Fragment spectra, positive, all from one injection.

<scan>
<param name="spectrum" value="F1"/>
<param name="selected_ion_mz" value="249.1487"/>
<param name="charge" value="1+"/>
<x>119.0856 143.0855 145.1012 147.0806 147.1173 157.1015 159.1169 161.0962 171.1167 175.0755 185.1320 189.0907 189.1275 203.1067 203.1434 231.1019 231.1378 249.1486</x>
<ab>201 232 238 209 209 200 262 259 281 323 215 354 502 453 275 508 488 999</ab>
<ann>"C9H11+" "C11H11+" "C11H13+" "C10H11O+" "C11H15+" "C12H13+ (C3H8O3 lost)" "C12H15+ (C3H6O3 lost)" "C11H13O+ (C4H8O2 lost)" "C13H15+ (C2H6O3 lost)" "C11H11O2+ (C4H10O lost)" "C14H17+ (CH2O2 + H2O lost)" "C12H13O2+ (C3H8O lost)" "C13H17O+ (C2H4O2 lost)" "C13H15O2+ (C2H6O lost)" "C14H19O+ (CH2O2 lost)" "" "C15H19O2+ (H2O lost)" "precursor"</ann>
</scan>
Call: Tentatively parthenolide, C=C1C(=O)OC2C1CCC(C)=CCCC1(C)OC21 (C15H20O3, [M+H]+). (p = 0.59). tR 446 s.
Possible structures for C15H20O3 [M+H]+ (probability): parthenolide, C=C1C(=O)OC2C1CCC(C)=CCCC1(C)OC21, p=0.59 | Damsin, C=C1C(=O)OC2C1CCC(C)C1CCC(=O)C12C, p=0.09 | Terrecyclic Acid, C=C1C(=O)CC2C3CCC(C(=O)O)C12CC3(C)C, p=0.06 | 2,3-dihydroaromaticin, C=C1C(=O)OC2CC(C)C3CCC(=O)C3(C)CC12, p=0.04 | Haageanolide, C=C1C(=O)OC2C=C(C)CCC=C(C)C(O)CC12, p=0.03 | something else, p=0.19

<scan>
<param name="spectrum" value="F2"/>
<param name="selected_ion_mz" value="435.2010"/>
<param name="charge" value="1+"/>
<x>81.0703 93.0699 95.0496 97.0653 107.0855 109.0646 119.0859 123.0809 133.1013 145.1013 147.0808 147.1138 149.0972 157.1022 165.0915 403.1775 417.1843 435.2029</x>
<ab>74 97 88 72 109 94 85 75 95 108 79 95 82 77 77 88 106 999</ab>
<ann>"C6H9+" "C7H9+" "C6H7O+" "C6H9O+" "C8H11+" "C7H9O+" "C9H11+" "" "C10H13+" "C11H13+" "C10H11O+" "" "" "C12H13+" "C10H13O2+" "" "" "precursor"</ann>
</scan>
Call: Ion C23H31O8+, likely [M+H]+ of C23H30O8; structure open. (p = 0.82). tR 448 s.

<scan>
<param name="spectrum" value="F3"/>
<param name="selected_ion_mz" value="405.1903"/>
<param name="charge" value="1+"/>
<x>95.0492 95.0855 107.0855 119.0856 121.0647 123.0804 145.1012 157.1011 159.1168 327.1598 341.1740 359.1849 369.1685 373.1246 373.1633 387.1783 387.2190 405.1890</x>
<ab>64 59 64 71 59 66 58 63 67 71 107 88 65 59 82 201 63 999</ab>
<ann>"C6H7O+" "C7H11+" "C8H11+" "C9H11+" "C8H9O+" "" "C11H13+" "C12H13+" "C12H15+" "C20H23O4+ (C2H6O3 lost)" "C21H25O4+ (CH2O2 + H2O lost)" "C21H27O5+ (CH2O2 lost)" "" "" "" "" "" "precursor"</ann>
</scan>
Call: Ion formula probably C22H29O7+. (p = 0.76). tR 453 s.

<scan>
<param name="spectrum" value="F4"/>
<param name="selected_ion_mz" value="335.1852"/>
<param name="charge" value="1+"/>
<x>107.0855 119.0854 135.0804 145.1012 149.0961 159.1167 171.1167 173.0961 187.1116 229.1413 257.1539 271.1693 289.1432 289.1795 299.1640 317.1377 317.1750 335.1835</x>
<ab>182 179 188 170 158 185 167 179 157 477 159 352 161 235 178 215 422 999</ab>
<ann>"C8H11+" "C9H11+" "C9H11O+" "C11H13+" "C10H13O+" "C12H15+" "C13H15+" "C12H13O+" "C13H15O+" "" "C17H21O2+ (C2H6O3 lost)" "C18H23O2+ (CH2O2 + H2O lost)" "C17H21O4+ (C2H6O lost)" "C18H25O3+ (CH2O2 lost)" "C19H23O3+ (2 H2O lost)" "" "C19H25O4+ (H2O lost)" "precursor"</ann>
</scan>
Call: The ion is C19H27O5+. (p = 1.00). tR 454 s.

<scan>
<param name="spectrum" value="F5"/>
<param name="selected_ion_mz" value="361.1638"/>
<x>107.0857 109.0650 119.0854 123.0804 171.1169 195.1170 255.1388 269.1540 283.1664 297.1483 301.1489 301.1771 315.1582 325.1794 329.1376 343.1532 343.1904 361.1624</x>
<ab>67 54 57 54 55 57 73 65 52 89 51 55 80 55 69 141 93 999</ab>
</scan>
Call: Losses from the precursor: H2O to 343.1532, CH4O to 329.1376, CH2O2 to 315.1582, CH2O2 + H2O to 297.1483. Low-mass fragments fit 171.1169 C13H15+, 119.0854 C9H11+, 109.0650 C7H9O+, 107.0857 C8H11+. tR 457 s.

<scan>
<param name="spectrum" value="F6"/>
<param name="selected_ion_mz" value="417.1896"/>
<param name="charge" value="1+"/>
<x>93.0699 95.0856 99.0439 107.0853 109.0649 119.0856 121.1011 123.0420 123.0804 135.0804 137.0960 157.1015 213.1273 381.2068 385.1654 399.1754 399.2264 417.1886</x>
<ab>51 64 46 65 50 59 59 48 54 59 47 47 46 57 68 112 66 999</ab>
<ann>"C7H9+" "C7H11+" "C5H7O2+" "C8H11+" "C7H9O+" "C9H11+" "C9H13+" "C5H8NaO2+" "" "C9H11O+" "C9H13O+" "C12H13+" "C15H17O+" "" "" "" "" "precursor"</ann>
</scan>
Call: Ion formula probably C21H30NaO7+. This ion alone may not settle the call. (p = 0.59). tR 461 s.

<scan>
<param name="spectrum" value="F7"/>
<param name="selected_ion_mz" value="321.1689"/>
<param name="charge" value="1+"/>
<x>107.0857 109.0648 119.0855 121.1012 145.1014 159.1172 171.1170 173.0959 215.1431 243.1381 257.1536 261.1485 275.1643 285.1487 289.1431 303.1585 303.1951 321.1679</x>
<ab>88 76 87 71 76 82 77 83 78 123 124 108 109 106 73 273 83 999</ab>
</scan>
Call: Losses from the precursor: H2O to 303.1585, CH2O2 to 275.1643, C2H4O2 to 261.1485, CH2O2 + H2O to 257.1536. Candidate ion formulas, none certain: C18H25O5+ 0.89. Top candidate: [M+H]+ of C18H24O5. Assuming C18H25O5+: main product ions: 303.1585 C18H23O4+, 289.1431 C17H21O4+, 285.1487 C18H21O3+, 275.1643 C17H23O3+, 261.1485 C16H21O3+, 257.1536 C17H21O2+, 243.1381 C16H19O2+, 215.1431 C15H19O+, 173.0959 C12H13O+, 171.1170 C13H15+, 159.1172 C12H15+, 145.1014 C11H13+, 121.1012 C9H13+, 119.0855 C9H11+, 109.0648 C7H9O+, 107.0857 C8H11+. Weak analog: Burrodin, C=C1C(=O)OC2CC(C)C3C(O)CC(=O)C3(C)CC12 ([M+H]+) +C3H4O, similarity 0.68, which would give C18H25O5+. tR 464 s.

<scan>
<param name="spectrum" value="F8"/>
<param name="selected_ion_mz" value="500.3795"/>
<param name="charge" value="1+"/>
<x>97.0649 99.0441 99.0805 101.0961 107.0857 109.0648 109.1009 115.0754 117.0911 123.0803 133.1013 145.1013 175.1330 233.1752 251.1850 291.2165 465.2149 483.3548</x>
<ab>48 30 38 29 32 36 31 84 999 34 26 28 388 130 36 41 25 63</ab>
<ann>"C6H9O+" "" "" "" "" "" "" "C6H11O2+" "C6H13O2+" "" "" "" "C9H19O3+" "C12H25O4+" "" "" "" ""</ann>
</scan>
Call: [M+NH4]+ of C24H50O9, probably PPG (8), CC(O)COC(C)COC(C)COC(C)COC(C)COC(C)COC(C)COC(C)CO. (p = 0.74). tR 464 s.
Possible structures for C24H50O9 [M+NH4]+ (probability): PPG (8), CC(O)COC(C)COC(C)COC(C)COC(C)COC(C)COC(C)COC(C)CO, p=0.74 | OCCCOCCCOCCCOCCCOCCCOCCCOCCCOCCCO, p=0.05 | CC(O)COC(C)COC(C)COC(C)COCC(C)OCC(C)OCC(C)OCC(C)O, p=0.04 | something else, p=0.17

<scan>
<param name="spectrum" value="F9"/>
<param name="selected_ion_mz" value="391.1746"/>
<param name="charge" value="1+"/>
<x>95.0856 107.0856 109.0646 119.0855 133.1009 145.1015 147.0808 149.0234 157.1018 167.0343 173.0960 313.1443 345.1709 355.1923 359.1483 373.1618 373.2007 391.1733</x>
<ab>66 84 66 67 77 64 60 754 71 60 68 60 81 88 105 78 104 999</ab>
<ann>"C7H11+" "C8H11+" "C7H9O+" "C9H11+" "C10H13+" "C11H13+" "C10H11O+" "C8H5O3+" "C12H13+" "C8H7O4+" "C12H13O+" "C19H21O4+ (C2H6O3 lost)" "C20H25O5+ (CH2O2 lost)" "" "C20H23O6+ (CH4O lost)" "" "" "precursor"</ann>
</scan>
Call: Ion formula probably C21H27O7+. (p = 0.81). tR 466 s.

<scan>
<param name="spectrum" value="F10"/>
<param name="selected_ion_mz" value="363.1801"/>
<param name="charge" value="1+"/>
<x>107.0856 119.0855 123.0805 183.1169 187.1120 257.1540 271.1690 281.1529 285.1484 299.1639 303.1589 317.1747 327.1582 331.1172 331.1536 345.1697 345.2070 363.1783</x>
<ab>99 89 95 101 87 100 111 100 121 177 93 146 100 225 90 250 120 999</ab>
<ann>"C8H11+" "C9H11+" "" "C14H15+" "C13H15O+" "C17H21O2+" "C18H23O2+ (C2H4O4 lost)" "C19H21O2+ (CH6O4 lost)" "C18H21O3+ (C2H6O3 lost)" "C19H23O3+ (CH2O2 + H2O lost)" "C18H23O4+ (C2H4O2 lost)" "C19H25O4+ (CH2O2 lost)" "C20H23O4+ (2 H2O lost)" "" "C19H23O5+ (CH4O lost)" "C20H25O5+ (H2O lost)" "" "precursor"</ann>
</scan>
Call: Ion C20H27O6+, likely [M+H]+ of C20H26O6; structure open. (p = 0.83). tR 469 s.

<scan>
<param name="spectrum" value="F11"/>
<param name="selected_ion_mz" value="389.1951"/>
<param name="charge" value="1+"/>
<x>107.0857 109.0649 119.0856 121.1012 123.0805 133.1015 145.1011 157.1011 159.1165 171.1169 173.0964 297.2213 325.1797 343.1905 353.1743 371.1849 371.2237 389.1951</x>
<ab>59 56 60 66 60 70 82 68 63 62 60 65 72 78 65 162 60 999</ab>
<ann>"C8H11+" "C7H9O+" "C9H11+" "C9H13+" "" "C10H13+" "C11H13+" "C12H13+" "C12H15+" "C13H15+" "C12H13O+" "" "C21H25O3+ (CH2O2 + H2O lost)" "C21H27O4+ (CH2O2 lost)" "C22H25O4+ (2 H2O lost)" "C22H27O5+ (H2O lost)" "" "precursor"</ann>
</scan>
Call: Ion C22H29O6+, likely [M+H]+ of C22H28O6; structure open. (p = 0.75). tR 471 s.

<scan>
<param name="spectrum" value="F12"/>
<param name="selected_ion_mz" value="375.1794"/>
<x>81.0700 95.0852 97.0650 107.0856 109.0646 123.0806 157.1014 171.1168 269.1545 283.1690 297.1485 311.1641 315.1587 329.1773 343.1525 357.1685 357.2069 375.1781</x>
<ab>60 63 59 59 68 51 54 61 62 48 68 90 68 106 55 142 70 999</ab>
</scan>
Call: Losses from the precursor: H2O to 357.1685, CH4O to 343.1525, C2H4O2 to 315.1587, CH2O2 + H2O to 311.1641. Low-mass fragments fit 171.1168 C13H15+, 157.1014 C12H13+, 109.0646 C7H9O+, 107.0856 C8H11+, 97.0650 C6H9O+, 95.0852 C7H11+, 81.0700 C6H9+. tR 476 s.

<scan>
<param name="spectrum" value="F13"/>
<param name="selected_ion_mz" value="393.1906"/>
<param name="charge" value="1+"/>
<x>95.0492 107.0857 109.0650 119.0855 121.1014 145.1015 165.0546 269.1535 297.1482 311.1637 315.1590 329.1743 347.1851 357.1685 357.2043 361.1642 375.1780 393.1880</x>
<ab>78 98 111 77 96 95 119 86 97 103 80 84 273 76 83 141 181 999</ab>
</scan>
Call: Losses from the precursor: CH4O to 361.1642, 2 H2O to 357.1685, CH2O2 to 347.1851, CH2O2 + H2O to 329.1743. Low-mass fragments fit 145.1015 C11H13+, 121.1014 C9H13+, 119.0855 C9H11+, 109.0650 C7H9O+, 107.0857 C8H11+, 95.0492 C6H7O+. tR 476 s.

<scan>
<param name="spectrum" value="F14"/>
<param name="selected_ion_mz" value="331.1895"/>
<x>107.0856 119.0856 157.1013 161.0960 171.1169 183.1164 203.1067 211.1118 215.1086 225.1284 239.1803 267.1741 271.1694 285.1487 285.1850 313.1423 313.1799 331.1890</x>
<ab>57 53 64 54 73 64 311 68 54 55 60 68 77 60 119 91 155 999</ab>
<ann>"C8H11+" "C9H11+" "C12H13+" "C11H13O+" "C13H15+" "C14H15+" "C13H15O2+" "C15H15O+" "" "C16H17O+" "C18H23+ (C2H4O4 lost)" "C19H23O+ (CH2O2 + H2O lost)" "C18H23O2+ (C2H4O2 lost)" "C18H21O3+ (C2H6O lost)" "C19H25O2+ (CH2O2 lost)" "" "C20H25O3+ (H2O lost)" "precursor"</ann>
</scan>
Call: Ion formula probably C20H27O4+. This scan alone may not settle the call. (p = 0.82). tR 483 s.

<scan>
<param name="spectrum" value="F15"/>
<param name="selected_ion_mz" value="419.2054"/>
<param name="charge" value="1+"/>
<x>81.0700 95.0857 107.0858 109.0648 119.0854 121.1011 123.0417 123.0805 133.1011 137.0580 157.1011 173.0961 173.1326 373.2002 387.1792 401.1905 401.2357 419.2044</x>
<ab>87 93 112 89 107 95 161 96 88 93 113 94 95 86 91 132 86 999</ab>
<ann>"C6H9+" "C7H11+" "C8H11+" "C7H9O+" "C9H11+" "C9H13+" "" "" "C10H13+" "" "C12H13+" "C12H13O+" "C13H17+" "C22H29O5+ (CH2O2 lost)" "C22H27O6+ (CH4O lost)" "" "" "precursor"</ann>
</scan>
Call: Ion formula probably C23H31O7+. This scan alone may not settle the call. (p = 0.63). tR 487 s.

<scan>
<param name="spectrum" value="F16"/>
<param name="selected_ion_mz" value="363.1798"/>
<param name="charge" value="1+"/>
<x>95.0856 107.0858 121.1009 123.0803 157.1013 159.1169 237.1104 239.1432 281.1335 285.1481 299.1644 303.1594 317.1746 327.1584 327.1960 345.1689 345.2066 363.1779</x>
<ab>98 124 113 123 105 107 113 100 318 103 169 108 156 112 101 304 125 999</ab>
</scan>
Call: Losses from the precursor: H2O to 345.1689, 2 H2O to 327.1584, CH2O2 to 317.1746, CH2O2 + H2O to 299.1644. Low-mass fragments fit 159.1169 C12H15+, 157.1013 C12H13+, 121.1009 C9H13+, 107.0858 C8H11+, 95.0856 C7H11+. tR 488 s.

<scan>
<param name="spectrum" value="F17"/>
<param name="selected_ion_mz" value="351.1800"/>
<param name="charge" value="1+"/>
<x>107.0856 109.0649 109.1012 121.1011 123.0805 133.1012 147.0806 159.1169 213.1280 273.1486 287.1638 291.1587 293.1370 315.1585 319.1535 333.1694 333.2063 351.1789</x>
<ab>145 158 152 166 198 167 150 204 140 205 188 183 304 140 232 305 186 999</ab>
<ann>"C8H11+" "C7H9O+" "C8H13+" "C9H13+" "" "C10H13+" "C10H11O+" "C12H15+" "C15H17O+" "C17H21O3+ (C2H6O3 lost)" "C18H23O3+ (CH2O2 + H2O lost)" "C17H23O4+ (C2H4O2 lost)" "" "C19H23O4+ (2 H2O lost)" "C18H23O5+ (CH4O lost)" "C19H25O5+ (H2O lost)" "" "precursor"</ann>
</scan>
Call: Ion formula probably C19H27O6+. This scan alone may not settle the call. (p = 0.88). tR 496 s.

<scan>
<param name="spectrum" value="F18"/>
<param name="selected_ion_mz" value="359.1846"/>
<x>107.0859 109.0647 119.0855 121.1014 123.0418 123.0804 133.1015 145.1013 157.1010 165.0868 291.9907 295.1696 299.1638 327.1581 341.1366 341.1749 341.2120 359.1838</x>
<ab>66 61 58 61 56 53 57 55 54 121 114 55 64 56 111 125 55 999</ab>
<ann>"C8H11+" "C7H9O+" "C9H11+" "C9H13+" "" "" "C10H13+" "C11H13+" "C12H13+" "" "" "C20H23O2+ (CH2O2 + H2O lost)" "C19H23O3+ (C2H4O2 lost)" "" "" "C21H25O4+ (H2O lost)" "" "precursor"</ann>
</scan>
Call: Ion formula probably C21H27O5+. (p = 0.80). tR 500 s.

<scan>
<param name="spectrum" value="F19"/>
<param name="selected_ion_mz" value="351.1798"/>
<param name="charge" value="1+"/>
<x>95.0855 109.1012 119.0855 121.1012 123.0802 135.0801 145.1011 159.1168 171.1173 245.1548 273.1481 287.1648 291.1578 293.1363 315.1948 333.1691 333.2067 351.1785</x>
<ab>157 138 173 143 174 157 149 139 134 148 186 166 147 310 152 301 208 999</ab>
<ann>"C7H11+" "C8H13+" "C9H11+" "C9H13+" "" "C9H11O+" "C11H13+" "C12H15+" "C13H15+" "" "C17H21O3+ (C2H6O3 lost)" "C18H23O3+ (CH2O2 + H2O lost)" "" "" "" "C19H25O5+ (H2O lost)" "" "precursor"</ann>
</scan>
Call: Ion C19H27O6+, likely [M+H]+ of C19H26O6; structure open. (p = 0.93). tR 502 s.

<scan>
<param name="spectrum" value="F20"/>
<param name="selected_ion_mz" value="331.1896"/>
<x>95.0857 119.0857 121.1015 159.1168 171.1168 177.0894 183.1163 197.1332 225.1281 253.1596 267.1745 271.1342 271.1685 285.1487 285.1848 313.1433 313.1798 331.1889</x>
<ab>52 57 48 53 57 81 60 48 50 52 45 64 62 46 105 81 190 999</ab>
<ann>"C7H11+" "C9H11+" "C9H13+" "C12H15+" "C13H15+" "" "C14H15+" "C15H17+" "C16H17O+" "C18H21O+ (C2H6O3 lost)" "C19H23O+ (CH2O2 + H2O lost)" "" "C18H23O2+ (C2H4O2 lost)" "C18H21O3+ (C2H6O lost)" "C19H25O2+ (CH2O2 lost)" "" "C20H25O3+ (H2O lost)" "precursor"</ann>
</scan>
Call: Ion formula probably C20H27O4+. (p = 0.80). tR 503 s.

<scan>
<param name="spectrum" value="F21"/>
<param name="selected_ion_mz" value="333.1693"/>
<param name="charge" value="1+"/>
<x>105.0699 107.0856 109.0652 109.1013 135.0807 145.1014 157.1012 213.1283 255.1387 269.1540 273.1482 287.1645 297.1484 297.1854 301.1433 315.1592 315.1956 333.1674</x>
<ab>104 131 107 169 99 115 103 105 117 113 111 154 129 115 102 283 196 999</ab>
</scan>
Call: Losses from the precursor: H2O to 315.1592, 2 H2O to 297.1484, CH2O2 to 287.1645, CH2O2 + H2O to 269.1540. Low-mass fragments fit 157.1012 C12H13+, 145.1014 C11H13+, 135.0807 C9H11O+, 109.1013 C8H13+, 109.0652 C7H9O+, 107.0856 C8H11+, 105.0699 C8H9+. tR 514 s.

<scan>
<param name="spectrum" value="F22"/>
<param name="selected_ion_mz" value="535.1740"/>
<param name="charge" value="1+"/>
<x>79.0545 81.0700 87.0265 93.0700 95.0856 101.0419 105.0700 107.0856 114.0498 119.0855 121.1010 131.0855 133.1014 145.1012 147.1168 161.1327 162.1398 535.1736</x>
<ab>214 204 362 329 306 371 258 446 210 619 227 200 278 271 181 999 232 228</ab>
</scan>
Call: Low-mass fragments fit 161.1327 C12H17+, 147.1168 C11H15+, 145.1012 C11H13+, 133.1014 C10H13+, 131.0855 C10H11+, 121.1010 C9H13+, 119.0855 C9H11+, 107.0856 C8H11+, 105.0700 C8H9+, 95.0856 C7H11+, 93.0700 C7H9+, 81.0700 C6H9+, 79.0545 C6H7+. Candidate ion formulas, none certain: C25H31N2O9S+ 0.12. tR 515 s.

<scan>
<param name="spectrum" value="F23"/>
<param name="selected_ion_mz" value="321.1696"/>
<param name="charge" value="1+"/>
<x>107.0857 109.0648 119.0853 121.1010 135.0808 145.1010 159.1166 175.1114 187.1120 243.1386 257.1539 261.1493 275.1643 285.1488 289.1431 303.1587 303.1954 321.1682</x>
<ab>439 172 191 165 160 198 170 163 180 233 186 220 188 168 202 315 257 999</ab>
<ann>"C8H11+" "C7H9O+" "C9H11+" "C9H13+" "C9H11O+" "C11H13+" "C12H15+" "C12H15O+" "C13H15O+" "C16H19O2+ (C2H6O3 lost)" "C17H21O2+ (CH2O2 + H2O lost)" "C16H21O3+ (C2H4O2 lost)" "C17H23O3+ (CH2O2 lost)" "C18H21O3+ (2 H2O lost)" "C17H21O4+ (CH4O lost)" "C18H23O4+ (H2O lost)" "" "precursor"</ann>
</scan>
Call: Ion C18H25O5+, likely [M+H]+ of C18H24O5; structure open. (p = 0.86). tR 517 s.

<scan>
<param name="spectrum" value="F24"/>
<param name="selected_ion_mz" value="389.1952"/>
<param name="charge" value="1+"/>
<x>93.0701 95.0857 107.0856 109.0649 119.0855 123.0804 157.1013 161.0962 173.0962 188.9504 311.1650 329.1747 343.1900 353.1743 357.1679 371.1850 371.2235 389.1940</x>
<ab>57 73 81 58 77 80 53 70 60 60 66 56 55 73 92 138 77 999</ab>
<ann>"C7H9+" "C7H11+" "C8H11+" "C7H9O+" "C9H11+" "" "C12H13+" "C11H13O+" "C12H13O+" "" "C20H23O3+ (C2H6O3 lost)" "C20H25O4+ (C2H4O2 lost)" "C21H27O4+ (CH2O2 lost)" "C22H25O4+ (2 H2O lost)" "" "C22H27O5+ (H2O lost)" "" "precursor"</ann>
</scan>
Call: Ion formula probably C22H29O6+. (p = 0.57). tR 519 s.

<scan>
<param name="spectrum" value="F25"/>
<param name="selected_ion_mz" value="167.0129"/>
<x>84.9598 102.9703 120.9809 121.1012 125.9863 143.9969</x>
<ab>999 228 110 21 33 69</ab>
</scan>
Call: Likely inorganic or metal-containing ion. (p = 0.80). tR 521 s.

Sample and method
Source given for the study: environmental samples
Acquired on: Q Exactive
Study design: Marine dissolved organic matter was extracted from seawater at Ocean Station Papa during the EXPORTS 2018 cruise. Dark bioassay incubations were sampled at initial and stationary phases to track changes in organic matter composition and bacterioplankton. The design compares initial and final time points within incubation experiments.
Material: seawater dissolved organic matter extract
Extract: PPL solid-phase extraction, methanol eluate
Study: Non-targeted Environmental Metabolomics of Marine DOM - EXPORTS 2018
